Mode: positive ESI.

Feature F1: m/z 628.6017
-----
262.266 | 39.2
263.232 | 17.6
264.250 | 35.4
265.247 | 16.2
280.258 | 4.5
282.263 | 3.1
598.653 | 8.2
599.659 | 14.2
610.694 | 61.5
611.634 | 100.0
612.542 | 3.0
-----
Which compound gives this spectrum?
The ion is C42H78NO2+. This scan alone may not settle the call. Some main peaks are unassigned, so the spectrum may be mixed. It comes off at 61.0 min.

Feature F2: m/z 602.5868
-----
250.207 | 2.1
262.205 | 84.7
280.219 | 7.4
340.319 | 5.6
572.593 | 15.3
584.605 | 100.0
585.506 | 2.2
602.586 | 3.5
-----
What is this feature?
The ion is C40H76NO2+. This scan alone may not settle the call. Some main peaks are unassigned, so the spectrum may be mixed. It comes off at 61.2 min.

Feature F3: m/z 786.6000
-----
184.037 | 100.0 "C4H11NO5P+"
185.040 | 5.3
601.621 | 3.7
602.626 | 6.7 "C41H80NO+"
603.705 | 4.1
624.697 | 28.1
645.667 | 4.2
725.650 | 6.7
726.615 | 59.7
727.587 | 33.5
767.864 | 3.5
768.755 | 7.7
-----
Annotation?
Tentative composition C44H85NO8P+. Class: Glycerophospholipids. (p = 0.76). It comes off at 61.2 min.

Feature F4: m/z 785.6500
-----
184.052 | 58.4
601.597 | 3.6
602.594 | 13.1
644.748 | 6.7
725.621 | 28.9 "C44H86O5P+"
726.603 | 100.0
727.555 | 2.9
767.741 | 12.1
-----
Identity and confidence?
Ion C45H90N2O6P+, likely [M+H]+ of C45H89N2O6P; structure open. This scan alone may not settle the call. (p = 0.78). It comes off at 61.2 min.

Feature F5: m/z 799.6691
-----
184.037 | 100.0 "C4H11NO5P+"
658.660 | 12.1
739.609 | 3.2
740.643 | 3.2
756.614 | 2.1
781.711 | 19.3
-----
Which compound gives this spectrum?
Likely the lipid PE-Cer 44:2;O2 (C46H91N2O6P, [M+H]+). This scan alone may not settle the call. (p = 0.72). It comes off at 61.2 min.

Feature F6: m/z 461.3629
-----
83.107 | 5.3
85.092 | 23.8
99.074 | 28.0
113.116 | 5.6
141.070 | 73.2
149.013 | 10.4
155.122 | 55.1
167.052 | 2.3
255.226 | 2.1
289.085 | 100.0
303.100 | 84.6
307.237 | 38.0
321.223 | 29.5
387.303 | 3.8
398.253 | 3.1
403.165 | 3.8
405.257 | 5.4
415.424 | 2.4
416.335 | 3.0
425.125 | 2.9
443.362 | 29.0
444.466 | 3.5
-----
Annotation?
Tentative composition C29H49O4+. This scan alone may not settle the call. Some main peaks are unassigned, so the spectrum may be mixed. It comes off at 61.3 min.

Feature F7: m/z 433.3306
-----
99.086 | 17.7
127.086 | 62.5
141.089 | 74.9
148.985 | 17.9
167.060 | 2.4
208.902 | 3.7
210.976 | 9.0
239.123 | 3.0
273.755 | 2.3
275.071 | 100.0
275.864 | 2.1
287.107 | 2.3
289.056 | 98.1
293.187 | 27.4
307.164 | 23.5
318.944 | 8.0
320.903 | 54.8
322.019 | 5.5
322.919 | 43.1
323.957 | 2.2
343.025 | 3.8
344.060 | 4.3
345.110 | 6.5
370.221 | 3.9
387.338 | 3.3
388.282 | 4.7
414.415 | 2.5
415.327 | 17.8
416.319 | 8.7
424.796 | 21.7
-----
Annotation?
Tentative composition C27H45O4+. The call may need more than this one scan. Some main peaks are unassigned, so the spectrum may be mixed. It comes off at 61.8 min.

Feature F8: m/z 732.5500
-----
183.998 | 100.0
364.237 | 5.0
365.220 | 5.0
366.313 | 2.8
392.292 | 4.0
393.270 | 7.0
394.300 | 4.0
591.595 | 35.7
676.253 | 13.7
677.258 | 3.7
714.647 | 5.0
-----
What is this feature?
Tentative composition C40H79NO8P+. This scan alone may not settle the call. Some main peaks are unassigned, so the spectrum may be mixed. It comes off at 62.0 min.

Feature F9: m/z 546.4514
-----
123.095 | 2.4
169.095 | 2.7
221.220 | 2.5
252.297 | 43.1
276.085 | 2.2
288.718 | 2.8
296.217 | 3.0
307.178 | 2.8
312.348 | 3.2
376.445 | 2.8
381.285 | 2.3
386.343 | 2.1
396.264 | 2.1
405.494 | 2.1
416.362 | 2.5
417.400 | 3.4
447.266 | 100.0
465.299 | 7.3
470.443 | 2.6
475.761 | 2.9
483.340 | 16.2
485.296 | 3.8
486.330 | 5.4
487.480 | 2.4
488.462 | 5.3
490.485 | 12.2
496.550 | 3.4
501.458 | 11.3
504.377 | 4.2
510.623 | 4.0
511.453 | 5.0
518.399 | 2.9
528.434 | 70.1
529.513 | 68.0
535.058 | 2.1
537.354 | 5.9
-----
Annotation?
The ion is C34H60NO4+. This scan alone may not settle the call. It comes off at 62.0 min.

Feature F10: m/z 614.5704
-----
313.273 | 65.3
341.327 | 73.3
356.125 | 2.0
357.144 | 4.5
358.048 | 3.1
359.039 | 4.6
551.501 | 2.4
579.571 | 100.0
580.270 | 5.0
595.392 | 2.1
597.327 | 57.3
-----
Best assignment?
Tentative composition C37H76NO5+. It comes off at 62.3 min.

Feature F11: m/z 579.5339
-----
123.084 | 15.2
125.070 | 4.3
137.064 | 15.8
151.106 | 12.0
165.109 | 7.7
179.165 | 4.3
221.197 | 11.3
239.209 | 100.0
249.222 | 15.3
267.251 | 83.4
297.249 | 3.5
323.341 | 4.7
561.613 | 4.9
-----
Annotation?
The ion is C37H71O4+. This scan alone may not settle the call. It comes off at 62.4 min.

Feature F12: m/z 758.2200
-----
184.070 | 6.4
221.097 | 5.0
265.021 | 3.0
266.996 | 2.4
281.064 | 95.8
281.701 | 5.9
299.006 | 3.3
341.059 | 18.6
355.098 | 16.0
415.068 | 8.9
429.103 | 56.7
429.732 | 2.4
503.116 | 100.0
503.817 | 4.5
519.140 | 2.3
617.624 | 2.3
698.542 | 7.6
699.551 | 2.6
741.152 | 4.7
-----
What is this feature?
Likely siloxane background ion. This scan alone may not settle the call. (p = 0.93). It comes off at 62.4 min.

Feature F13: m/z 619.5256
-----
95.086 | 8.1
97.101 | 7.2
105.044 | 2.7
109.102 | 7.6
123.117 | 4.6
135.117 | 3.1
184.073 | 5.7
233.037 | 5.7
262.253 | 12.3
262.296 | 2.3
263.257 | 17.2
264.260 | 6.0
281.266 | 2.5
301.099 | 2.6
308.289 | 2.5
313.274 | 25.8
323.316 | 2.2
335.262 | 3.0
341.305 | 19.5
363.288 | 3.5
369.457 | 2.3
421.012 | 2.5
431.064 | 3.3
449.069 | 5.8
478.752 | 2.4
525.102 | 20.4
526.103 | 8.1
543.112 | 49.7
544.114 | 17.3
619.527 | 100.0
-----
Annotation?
The ion is C37H72NaO5+. It comes off at 62.5 min.

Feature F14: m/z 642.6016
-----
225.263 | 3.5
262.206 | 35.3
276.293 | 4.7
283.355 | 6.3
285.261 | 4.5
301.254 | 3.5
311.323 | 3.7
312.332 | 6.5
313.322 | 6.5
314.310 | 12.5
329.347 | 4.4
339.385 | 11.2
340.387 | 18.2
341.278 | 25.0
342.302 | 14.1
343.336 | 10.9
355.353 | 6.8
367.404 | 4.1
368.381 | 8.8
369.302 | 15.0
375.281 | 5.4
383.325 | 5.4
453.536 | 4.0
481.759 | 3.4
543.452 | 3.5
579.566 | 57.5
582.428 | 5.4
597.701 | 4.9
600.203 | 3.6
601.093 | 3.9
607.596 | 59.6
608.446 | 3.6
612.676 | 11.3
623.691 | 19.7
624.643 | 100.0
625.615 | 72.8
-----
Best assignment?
Tentative composition C39H80NO5+. This scan alone may not settle the call. Some main peaks are unassigned, so the spectrum may be mixed. It comes off at 62.5 min.

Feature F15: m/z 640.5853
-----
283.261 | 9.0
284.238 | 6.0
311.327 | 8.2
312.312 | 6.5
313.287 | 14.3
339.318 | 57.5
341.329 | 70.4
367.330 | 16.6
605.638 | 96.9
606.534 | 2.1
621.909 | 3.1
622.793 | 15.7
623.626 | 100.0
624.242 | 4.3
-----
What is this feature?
Tentative composition C39H78NO5+. Some main peaks are unassigned, so the spectrum may be mixed. It comes off at 62.5 min.

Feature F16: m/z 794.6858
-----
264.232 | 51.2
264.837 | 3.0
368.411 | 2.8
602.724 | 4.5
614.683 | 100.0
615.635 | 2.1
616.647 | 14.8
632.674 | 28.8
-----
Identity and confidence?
The ion is C48H92NO7+. This scan alone may not settle the call. It comes off at 62.7 min.

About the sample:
Sample origin: Mus musculus
Instrument: LTQ Orbitrap Velos
Preparation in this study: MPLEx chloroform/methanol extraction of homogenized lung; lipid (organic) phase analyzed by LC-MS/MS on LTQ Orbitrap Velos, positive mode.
Sample: time: 4 days; material: lung; method: lipidomics LC-MS/MS positive mode, LTQ Orbitrap Velos
Title: Mouse lung lipidome response to a wild type infectious clone of H7N9 Influenza virus and mutants
MassIVE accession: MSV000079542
